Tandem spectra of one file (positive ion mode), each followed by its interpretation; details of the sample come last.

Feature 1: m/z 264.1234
103.050	20
109.100	14
147.013	11
147.108	18
149.058	31
172.076	10
172.112	21 [C12H14N+]
174.124	11
180.866	19
186.907	14
190.090	11
190.125	10
194.045	10 [C9H8NO4+]
200.107	100 [C13H14NO+]
201.861	9
203.091	21
204.144	10
218.118	49 [C13H16NO2+]
Interpretation: Best ion formula, uncertain: C14H18NO4+. Estimated probability 0.63.

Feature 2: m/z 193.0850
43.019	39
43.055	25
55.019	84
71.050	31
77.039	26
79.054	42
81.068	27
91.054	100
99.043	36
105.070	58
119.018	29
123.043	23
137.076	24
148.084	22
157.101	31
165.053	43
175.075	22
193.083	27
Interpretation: Losses from the precursor: C2H4 to 165.053. By mass alone: 105.070 C8H9+, 91.054 C7H7+, 79.054 C6H7+, 43.055 C3H7+. Possible markers: 91.054 (benzyl or tropylium). Formula: undetermined. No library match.

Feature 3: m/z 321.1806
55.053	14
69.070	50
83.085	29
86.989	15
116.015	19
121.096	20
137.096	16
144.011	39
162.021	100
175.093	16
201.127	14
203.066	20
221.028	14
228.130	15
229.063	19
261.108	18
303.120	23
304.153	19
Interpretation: Best ion formula, uncertain: C17H25N2O4+.

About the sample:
Species: Homo sapiens
Instrument: 6545 Q-TOF LC/MS
Data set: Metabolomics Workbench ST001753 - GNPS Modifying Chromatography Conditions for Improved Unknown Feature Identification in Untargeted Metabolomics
